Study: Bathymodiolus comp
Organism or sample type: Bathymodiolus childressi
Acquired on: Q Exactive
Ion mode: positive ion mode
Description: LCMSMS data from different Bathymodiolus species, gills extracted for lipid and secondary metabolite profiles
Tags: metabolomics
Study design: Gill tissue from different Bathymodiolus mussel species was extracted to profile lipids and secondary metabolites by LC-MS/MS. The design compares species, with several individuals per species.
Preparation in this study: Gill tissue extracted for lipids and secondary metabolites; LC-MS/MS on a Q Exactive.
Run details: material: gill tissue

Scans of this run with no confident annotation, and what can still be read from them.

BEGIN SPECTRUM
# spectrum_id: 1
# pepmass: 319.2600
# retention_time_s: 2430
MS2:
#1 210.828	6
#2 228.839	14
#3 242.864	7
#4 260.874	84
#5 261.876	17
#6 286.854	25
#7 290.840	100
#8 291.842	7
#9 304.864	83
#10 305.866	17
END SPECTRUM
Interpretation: No formula scored well. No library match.

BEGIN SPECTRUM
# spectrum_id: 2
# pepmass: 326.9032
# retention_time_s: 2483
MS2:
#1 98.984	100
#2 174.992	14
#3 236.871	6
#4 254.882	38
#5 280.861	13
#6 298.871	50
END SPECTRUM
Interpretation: Reads as inorganic or metal-containing ion. (p = 0.80)

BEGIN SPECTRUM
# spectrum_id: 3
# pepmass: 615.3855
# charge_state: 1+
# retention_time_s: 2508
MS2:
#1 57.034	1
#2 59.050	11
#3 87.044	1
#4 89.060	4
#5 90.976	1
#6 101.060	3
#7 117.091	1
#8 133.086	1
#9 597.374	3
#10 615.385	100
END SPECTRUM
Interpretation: Main product ions: 117.091 C6H13O2+, 101.060 C5H9O2+, 87.044 C4H7O2+, 59.050 C3H7O+, 57.034 C3H5O+. Best ion formula, uncertain: C34H56NaO8+. (p = 0.66)

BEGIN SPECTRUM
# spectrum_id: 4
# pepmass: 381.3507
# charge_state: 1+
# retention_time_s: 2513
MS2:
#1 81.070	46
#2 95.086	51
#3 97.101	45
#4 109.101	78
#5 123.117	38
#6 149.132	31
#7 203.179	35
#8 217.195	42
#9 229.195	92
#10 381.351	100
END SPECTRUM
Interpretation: The ion is C28H45+. Likely class: Steroids and steroid derivatives. (p = 0.98)

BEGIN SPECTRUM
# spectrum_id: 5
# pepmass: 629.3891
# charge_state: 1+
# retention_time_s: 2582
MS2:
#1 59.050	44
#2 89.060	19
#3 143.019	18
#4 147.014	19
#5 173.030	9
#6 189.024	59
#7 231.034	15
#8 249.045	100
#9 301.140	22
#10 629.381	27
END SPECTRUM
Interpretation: Low-mass fragments fit 89.060 C4H9O2+, 59.050 C3H7O+. Often a marker: 89.060 (polyethylene glycol unit); isomers are possible. No formula scored well. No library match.

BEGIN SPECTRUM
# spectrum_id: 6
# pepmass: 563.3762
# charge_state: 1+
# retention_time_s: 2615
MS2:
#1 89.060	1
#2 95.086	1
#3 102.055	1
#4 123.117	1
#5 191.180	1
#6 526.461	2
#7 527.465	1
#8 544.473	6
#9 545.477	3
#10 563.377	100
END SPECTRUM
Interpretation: The ion is C27H56NaO10+. Another ion of the same compound would help confirm this.

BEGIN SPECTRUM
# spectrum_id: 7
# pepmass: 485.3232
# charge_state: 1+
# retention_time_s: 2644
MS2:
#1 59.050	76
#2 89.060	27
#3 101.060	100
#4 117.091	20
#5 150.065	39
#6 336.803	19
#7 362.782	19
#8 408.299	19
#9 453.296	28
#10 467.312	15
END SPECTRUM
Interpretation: Low-mass fragments fit 117.091 C6H13O2+, 101.060 C5H9O2+, 89.060 C4H9O2+, 59.050 C3H7O+. Often a marker: 89.060 (polyethylene glycol unit); isomers are possible. No formula scored well. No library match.

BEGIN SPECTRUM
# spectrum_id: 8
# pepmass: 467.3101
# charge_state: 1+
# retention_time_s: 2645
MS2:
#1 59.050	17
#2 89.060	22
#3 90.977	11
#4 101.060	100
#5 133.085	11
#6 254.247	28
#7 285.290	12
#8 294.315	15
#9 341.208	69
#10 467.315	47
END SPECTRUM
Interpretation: Low-mass fragments fit 101.060 C5H9O2+, 89.060 C4H9O2+. Often a marker: 89.060 (polyethylene glycol unit); isomers are possible. No formula scored well. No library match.

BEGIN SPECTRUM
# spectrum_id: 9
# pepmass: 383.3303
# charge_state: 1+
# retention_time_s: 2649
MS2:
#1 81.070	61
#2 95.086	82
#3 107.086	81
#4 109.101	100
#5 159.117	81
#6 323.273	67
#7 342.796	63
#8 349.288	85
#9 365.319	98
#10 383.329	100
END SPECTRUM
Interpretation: Low-mass fragments fit 159.117 C12H15+, 109.101 C8H13+, 107.086 C8H11+, 95.086 C7H11+, 81.070 C6H9+. No formula scored well. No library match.

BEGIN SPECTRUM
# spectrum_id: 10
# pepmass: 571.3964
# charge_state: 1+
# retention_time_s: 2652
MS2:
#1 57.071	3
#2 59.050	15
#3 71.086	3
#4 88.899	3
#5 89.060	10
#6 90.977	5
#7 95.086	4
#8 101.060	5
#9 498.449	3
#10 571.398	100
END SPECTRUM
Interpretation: Low-mass fragments fit 101.060 C5H9O2+, 95.086 C7H11+, 89.060 C4H9O2+, 59.050 C3H7O+. Often a marker: 89.060 (polyethylene glycol unit); isomers are possible. No formula scored well. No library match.

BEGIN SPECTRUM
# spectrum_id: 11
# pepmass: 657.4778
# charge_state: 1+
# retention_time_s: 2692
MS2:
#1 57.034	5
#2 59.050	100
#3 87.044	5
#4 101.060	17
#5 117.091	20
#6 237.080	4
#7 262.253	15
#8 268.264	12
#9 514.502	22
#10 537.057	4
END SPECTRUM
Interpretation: [M+H]+ of C33H68O12, probably PPG (11), CC(O)COC(C)COC(C)COC(C)COC(C)COC(C)COC(C)COC(C)COC(C)COC(C)COC(C)CO. Likely class: Organooxygen compounds. (p = 0.85).
Ranked candidates for C33H68O12 [M+H]+: PPG (11), CC(O)COC(C)COC(C)COC(C)COC(C)COC(C)COC(C)COC(C)COC(C)COC(C)COC(C)CO (0.85); something else (0.15)

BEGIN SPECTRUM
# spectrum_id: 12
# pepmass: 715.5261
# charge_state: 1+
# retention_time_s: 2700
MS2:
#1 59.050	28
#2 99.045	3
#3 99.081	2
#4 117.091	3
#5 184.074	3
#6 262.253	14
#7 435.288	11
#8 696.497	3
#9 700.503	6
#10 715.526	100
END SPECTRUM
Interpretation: Low-mass fragments fit 117.091 C6H13O2+, 99.081 C6H11O+, 99.045 C5H7O2+. No formula scored well. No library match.

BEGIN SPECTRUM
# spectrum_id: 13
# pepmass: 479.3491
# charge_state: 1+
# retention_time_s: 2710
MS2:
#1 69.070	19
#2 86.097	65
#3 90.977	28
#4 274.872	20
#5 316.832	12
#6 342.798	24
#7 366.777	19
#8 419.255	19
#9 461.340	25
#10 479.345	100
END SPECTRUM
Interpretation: Mass differences fit H2O to 461.340. Low-mass fragments fit 86.097 C5H12N+, 69.070 C5H9+. No formula scored well. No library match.

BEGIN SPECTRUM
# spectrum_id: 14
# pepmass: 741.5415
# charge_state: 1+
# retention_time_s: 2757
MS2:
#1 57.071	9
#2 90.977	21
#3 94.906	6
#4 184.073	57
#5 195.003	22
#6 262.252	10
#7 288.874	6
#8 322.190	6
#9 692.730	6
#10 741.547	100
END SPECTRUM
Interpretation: Low-mass fragments fit 57.071 C4H9+. No formula scored well. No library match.

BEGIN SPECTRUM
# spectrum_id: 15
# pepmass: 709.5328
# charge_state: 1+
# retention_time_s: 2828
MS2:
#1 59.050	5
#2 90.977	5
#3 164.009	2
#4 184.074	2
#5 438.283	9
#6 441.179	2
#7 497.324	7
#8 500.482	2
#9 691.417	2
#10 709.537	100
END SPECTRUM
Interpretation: Low-mass fragments fit 59.050 C3H7O+. No formula scored well. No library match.

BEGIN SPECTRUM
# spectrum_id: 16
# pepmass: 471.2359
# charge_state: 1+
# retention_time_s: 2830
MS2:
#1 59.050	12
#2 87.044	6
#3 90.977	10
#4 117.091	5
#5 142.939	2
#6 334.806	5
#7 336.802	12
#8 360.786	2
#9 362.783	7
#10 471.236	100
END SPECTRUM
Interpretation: Low-mass fragments fit 87.044 C4H7O2+. No formula scored well. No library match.

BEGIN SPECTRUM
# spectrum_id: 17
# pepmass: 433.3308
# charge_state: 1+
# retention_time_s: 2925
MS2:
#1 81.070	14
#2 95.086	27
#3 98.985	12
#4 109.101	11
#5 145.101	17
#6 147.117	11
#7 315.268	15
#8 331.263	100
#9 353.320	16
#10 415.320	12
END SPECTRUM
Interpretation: The ion is C27H45O4+.

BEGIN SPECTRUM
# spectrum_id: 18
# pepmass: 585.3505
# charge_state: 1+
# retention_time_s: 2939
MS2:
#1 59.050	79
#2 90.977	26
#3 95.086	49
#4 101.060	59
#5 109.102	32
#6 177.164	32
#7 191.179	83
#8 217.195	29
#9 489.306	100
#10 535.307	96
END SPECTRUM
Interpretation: Low-mass fragments fit 109.102 C8H13+, 101.060 C5H9O2+, 95.086 C7H11+, 59.050 C3H7O+. No formula scored well. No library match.

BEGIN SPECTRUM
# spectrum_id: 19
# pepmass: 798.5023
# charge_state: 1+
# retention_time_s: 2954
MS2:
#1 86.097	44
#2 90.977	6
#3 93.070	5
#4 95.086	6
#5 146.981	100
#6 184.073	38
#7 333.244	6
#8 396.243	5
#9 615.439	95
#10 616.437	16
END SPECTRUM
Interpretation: C44H74NNaO8P+; most likely C44H74NO8P as [M+Na]+. No structure assigned. Likely class: Glycerophospholipids. (p = 0.90)

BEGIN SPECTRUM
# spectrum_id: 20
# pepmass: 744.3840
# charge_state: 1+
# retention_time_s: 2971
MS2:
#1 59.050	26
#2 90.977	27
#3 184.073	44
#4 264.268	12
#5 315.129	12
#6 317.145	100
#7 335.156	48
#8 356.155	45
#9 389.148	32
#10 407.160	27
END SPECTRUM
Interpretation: Low-mass fragments fit 59.050 C3H7O+. No formula scored well. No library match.

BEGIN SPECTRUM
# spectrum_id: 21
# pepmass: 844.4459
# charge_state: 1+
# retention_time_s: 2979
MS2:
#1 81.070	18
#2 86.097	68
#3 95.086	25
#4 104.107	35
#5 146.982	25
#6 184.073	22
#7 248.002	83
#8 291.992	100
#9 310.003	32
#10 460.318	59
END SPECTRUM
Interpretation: Low-mass fragments fit 104.107 C5H14NO+, 95.086 C7H11+, 86.097 C5H12N+, 81.070 C6H9+. Often a marker: 104.107 (choline); isomers are possible. No formula scored well. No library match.

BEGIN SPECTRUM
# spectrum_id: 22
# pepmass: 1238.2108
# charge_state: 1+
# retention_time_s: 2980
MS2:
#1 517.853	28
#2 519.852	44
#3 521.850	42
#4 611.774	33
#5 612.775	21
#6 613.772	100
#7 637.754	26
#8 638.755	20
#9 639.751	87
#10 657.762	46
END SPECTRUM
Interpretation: No formula scored well. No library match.

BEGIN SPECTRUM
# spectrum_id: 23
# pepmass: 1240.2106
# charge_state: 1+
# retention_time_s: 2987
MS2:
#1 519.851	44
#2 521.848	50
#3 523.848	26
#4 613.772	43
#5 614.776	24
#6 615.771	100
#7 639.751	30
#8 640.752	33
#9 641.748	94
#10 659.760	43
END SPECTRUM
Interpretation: No formula scored well. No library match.

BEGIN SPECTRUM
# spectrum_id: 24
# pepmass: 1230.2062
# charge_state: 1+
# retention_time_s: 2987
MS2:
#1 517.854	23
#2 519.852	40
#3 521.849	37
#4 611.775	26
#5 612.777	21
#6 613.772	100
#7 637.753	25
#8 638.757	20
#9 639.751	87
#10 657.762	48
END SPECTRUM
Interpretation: No formula scored well. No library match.

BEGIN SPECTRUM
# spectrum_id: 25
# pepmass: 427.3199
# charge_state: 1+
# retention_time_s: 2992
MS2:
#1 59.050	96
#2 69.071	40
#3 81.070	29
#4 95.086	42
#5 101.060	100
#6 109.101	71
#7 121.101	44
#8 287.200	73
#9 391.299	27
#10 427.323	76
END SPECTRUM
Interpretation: Low-mass fragments fit 121.101 C9H13+, 109.101 C8H13+, 101.060 C5H9O2+, 95.086 C7H11+, 69.071 C5H9+. No formula scored well. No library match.

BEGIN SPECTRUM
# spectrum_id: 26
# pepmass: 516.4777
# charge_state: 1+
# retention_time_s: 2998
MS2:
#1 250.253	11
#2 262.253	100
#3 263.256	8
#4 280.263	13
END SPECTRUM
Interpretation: Tentatively the lipid Cer 34:3;O2 (C34H63NO3, [M+H-H2O]+). (p = 0.57)

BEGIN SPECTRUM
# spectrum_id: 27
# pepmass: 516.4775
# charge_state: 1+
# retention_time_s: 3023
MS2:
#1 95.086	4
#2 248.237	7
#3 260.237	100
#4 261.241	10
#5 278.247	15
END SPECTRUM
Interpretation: Tentatively the lipid Cer 34:3;O2 (C34H63NO3, [M+H-H2O]+). (p = 0.70)

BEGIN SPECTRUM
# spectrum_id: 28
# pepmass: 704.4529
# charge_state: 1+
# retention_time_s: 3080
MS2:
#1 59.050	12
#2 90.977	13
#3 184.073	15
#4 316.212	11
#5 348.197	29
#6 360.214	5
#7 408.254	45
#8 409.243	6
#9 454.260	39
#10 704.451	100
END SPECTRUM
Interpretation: Low-mass fragments fit 59.050 C3H7O+. No formula scored well. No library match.

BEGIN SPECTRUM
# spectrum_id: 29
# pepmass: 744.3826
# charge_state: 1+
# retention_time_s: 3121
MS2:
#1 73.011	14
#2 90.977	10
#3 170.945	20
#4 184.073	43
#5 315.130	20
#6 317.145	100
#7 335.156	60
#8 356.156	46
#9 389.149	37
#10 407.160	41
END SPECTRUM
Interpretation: No formula scored well. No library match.

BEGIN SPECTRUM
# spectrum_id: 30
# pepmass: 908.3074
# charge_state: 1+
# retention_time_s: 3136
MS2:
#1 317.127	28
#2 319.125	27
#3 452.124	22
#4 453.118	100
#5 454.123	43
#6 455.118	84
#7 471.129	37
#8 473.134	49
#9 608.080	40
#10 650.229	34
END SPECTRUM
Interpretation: No formula scored well. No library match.
